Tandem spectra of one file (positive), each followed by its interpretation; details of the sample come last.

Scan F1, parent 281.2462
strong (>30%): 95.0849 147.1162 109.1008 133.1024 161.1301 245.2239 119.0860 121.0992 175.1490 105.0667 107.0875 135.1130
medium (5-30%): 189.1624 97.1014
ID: C18H33O2+; most likely C18H32O2 as [M+H]+. No structure assigned. RT = 433 s.
Fragment ions: 95.0849 C7H11+; 97.1014 C7H13+; 109.1008 C8H13+; 119.0860 C9H11+; 133.1024 C10H13+; 147.1162 C11H15+; 245.2239 C18H29+

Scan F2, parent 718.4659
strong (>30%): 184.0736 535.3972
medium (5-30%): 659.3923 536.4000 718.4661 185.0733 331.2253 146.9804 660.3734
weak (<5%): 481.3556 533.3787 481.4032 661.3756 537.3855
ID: Tentative composition C37H69NO10P+. RT = 425 s.
Fragment ions: 331.2253 C21H31O3+; 481.3556 C28H49O6+; 481.4032 C26H58O5P+; 533.3787 C32H53O6+; 535.3972 C32H55O6+; 659.3923 C34H60O10P+; 718.4661 C37H69NO10P+ precursor

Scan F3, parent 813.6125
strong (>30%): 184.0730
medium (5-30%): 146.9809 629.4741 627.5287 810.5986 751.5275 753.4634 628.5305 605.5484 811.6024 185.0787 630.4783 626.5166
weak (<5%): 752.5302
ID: Tentative composition C45H86N2O8P+. RT = 454 s.
Fragment ions: 626.5166 C33H73NO7P+; 628.5305 C40H70NO4+

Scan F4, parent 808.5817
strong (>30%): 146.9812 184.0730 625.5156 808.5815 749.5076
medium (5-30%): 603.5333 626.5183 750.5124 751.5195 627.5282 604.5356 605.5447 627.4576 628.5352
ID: Composition C46H83NO8P+; not identified further. A better scan would help confirm this. RT = 433 s.
Fragment ions: 603.5333 C39H71O4+; 749.5076 C43H74O8P+; 751.5195 C43H76O8P+; 808.5815 C46H83NO8P+ precursor

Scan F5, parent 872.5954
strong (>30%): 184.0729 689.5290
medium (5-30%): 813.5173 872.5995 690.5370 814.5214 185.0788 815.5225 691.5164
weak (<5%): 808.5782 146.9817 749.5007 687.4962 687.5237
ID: Tentative composition C49H88KNO7P+. Another ion of the same compound would help confirm this. RT = 462 s.
Fragment ions: 808.5782 C48H84KNO4P+; 813.5173 C46H79KO7P+; 814.5214 C45H78KNO7P+; 872.5995 C49H88KNO7P+ precursor

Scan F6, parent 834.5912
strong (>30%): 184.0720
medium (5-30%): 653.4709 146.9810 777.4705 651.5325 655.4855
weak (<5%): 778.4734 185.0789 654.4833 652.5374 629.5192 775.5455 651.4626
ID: Probably PC 36:2;O3, C44H84NO11P, as [M+H]+. RT = 465 s.
Fragment ions: 185.0789 C9H13O4+

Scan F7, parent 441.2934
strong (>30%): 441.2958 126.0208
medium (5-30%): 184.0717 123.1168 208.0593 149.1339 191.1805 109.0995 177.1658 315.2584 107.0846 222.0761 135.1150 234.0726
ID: Low-mass fragments fit 123.1168 C9H15+. No confident formula. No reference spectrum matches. RT = 407 s

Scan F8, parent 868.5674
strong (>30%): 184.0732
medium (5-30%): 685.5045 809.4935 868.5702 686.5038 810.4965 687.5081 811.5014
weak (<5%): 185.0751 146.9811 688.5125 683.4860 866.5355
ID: Tentative composition C45H84NNaO11P+. A better scan would help confirm this. RT = 448 s.
Fragment ions: 809.4935 C42H75NaO11P+; 811.5014 C42H77NaO11P+; 868.5702 C45H84NNaO11P+ precursor

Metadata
Source given for the study: animalia
MS platform: maXis
Preparation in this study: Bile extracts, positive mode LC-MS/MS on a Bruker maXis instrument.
Material: bile
Method: positive mode LC-MS/MS, maXis
Data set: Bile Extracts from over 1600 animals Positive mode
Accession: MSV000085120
